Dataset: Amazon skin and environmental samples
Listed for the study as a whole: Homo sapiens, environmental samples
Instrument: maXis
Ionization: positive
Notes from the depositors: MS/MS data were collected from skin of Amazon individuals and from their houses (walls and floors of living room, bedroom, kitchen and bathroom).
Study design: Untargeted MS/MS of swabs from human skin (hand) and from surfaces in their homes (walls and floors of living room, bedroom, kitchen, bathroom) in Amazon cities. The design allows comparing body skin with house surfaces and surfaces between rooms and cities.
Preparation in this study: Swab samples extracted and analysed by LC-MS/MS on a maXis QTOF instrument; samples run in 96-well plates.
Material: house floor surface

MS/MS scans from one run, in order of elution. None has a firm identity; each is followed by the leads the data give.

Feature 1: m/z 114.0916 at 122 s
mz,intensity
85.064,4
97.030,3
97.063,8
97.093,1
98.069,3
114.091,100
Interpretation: Best ion formula, uncertain: C6H12NO+.

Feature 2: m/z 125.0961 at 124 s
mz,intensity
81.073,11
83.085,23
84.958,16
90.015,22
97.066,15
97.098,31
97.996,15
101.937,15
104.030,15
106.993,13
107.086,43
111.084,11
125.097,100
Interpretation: Composition C8H13O+; not identified further.

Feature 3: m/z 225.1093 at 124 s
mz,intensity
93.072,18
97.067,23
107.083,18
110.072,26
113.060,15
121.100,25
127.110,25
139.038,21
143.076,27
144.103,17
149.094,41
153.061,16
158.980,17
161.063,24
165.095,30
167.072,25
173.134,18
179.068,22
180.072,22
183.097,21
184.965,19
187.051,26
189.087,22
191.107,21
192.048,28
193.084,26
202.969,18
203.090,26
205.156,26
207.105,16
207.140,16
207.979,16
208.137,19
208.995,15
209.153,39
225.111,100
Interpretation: Best ion formula, uncertain: C10H18NaO4+. This scan alone may not settle the call. Some main peaks are unassigned, so the spectrum may be mixed.

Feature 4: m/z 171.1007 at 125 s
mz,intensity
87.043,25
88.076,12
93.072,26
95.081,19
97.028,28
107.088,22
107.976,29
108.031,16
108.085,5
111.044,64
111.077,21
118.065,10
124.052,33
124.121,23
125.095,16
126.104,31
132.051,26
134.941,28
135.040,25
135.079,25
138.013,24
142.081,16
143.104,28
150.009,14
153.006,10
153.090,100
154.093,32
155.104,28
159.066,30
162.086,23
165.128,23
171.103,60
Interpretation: Neutral losses: H2O to 153.090, 2 H2O to 135.079, CH2O2 to 125.095. By mass alone: 87.043 C4H7O2+.

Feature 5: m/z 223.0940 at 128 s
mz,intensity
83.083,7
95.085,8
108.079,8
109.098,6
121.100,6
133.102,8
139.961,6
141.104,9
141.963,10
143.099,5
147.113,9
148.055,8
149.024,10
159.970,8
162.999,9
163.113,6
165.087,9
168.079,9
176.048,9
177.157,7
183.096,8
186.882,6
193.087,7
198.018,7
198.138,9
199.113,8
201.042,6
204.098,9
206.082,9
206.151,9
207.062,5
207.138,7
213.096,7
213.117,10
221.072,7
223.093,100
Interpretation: Best ion formula, uncertain: C10H16NaO4+. This scan alone may not settle the call.

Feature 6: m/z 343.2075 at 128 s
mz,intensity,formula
99.048,9,
99.077,7,
113.063,9,
153.095,6,
159.103,6,
167.044,11,
169.094,9,
173.077,6,
181.054,7,
181.083,10,C8H14NaO3+
181.125,6,
183.098,100,C8H16NaO3+
183.131,11,
184.063,7,
184.101,8,
185.179,6,
186.958,7,
200.074,11,
207.100,6,
226.061,9,
229.074,9,
241.074,7,
248.138,7,
257.105,7,
260.101,6,
269.097,6,
275.128,6,
287.107,9,
309.194,6,
318.048,9,
321.875,6,
323.246,6,
327.038,7,
327.085,6,
327.200,13,
341.269,11,
Interpretation: Best ion formula, uncertain: C16H32NaO6+. This scan alone may not settle the call.

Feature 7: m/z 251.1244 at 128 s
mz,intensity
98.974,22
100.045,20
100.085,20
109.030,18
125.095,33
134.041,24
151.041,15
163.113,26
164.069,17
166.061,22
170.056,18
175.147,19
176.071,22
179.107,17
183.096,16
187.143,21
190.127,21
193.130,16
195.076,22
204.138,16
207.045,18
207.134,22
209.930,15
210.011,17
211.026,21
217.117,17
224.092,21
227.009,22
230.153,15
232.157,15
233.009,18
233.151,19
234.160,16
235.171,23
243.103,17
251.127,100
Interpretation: Best ion formula, uncertain: C12H20NaO4+. This scan alone may not settle the call. Some main peaks are unassigned, so the spectrum may be mixed.

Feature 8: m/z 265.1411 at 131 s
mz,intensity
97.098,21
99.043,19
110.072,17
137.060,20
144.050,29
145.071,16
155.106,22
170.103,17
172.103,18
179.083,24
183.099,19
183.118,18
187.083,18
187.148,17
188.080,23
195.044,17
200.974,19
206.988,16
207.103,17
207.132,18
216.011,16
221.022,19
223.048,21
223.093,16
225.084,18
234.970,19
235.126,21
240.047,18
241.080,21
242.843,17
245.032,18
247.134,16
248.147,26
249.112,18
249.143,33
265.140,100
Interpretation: Best ion formula, uncertain: C13H22NaO4+. Another ion of the same compound would help confirm this. Some main peaks are unassigned, so the spectrum may be mixed.

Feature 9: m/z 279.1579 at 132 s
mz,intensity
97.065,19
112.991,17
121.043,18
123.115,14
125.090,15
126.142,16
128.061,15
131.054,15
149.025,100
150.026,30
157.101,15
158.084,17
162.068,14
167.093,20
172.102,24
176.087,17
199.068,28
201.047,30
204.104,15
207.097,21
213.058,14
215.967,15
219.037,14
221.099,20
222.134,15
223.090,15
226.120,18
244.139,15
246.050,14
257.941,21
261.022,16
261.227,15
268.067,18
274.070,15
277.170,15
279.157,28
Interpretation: Best ion formula, uncertain: C16H23O4+. This scan alone may not settle the call. Some main peaks are unassigned, so the spectrum may be mixed.

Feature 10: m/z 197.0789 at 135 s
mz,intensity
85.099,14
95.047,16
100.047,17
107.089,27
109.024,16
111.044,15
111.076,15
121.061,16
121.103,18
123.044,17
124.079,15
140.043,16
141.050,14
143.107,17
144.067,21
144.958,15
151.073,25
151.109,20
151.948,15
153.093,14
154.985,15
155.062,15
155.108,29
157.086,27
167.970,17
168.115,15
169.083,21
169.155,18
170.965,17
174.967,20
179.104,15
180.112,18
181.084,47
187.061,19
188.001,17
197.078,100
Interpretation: Best ion formula, uncertain: C8H14NaO4+. Some main peaks are unassigned, so the spectrum may be mixed.

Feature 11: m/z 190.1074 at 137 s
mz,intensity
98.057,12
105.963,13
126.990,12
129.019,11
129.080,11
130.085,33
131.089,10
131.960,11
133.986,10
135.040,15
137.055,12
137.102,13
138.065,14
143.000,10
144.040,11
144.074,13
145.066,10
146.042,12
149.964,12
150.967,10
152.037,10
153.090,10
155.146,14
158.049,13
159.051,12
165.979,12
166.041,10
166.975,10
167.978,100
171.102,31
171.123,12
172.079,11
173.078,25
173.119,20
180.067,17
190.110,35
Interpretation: Best ion formula, uncertain: C8H16NO4+. Some main peaks are unassigned, so the spectrum may be mixed.

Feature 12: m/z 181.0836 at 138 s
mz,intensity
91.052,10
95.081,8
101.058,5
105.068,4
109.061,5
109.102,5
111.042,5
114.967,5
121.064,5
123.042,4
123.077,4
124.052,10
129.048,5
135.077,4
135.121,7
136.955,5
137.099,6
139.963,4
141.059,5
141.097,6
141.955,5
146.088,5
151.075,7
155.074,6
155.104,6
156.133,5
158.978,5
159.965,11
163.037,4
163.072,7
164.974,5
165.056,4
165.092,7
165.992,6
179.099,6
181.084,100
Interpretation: Best ion formula, uncertain: C8H14NaO3+.

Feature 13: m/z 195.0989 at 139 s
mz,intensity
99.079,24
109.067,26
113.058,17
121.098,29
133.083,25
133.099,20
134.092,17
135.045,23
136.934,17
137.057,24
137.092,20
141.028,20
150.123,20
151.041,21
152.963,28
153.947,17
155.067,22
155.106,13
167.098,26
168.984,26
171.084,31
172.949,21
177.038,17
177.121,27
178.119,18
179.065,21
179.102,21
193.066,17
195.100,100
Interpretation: Best ion formula, uncertain: C9H16NaO3+. This scan alone may not settle the call.

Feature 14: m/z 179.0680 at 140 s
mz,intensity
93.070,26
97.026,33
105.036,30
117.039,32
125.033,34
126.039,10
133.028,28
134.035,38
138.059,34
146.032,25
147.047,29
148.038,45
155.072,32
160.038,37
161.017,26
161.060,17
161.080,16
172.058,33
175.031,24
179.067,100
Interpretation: Composition C8H12NaO3+; not identified further. Another ion of the same compound would help confirm this.

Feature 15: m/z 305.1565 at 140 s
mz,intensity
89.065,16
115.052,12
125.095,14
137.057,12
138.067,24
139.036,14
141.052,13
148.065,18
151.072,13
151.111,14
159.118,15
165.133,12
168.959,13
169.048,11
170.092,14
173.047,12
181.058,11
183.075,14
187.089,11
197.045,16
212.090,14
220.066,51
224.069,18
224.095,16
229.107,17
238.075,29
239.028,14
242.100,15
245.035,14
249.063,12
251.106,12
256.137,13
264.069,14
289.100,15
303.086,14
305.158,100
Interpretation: Best ion formula, uncertain: C12H26NaO7+. Another ion of the same compound would help confirm this. Some main peaks are unassigned, so the spectrum may be mixed.

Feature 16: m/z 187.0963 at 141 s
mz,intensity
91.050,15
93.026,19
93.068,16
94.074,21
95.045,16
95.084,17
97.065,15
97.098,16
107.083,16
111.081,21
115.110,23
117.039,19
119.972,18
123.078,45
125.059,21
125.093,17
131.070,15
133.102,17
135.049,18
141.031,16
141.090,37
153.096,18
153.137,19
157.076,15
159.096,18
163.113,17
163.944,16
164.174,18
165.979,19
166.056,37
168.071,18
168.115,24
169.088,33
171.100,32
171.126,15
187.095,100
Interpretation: Best ion formula, uncertain: C9H15O4+. Some main peaks are unassigned, so the spectrum may be mixed.
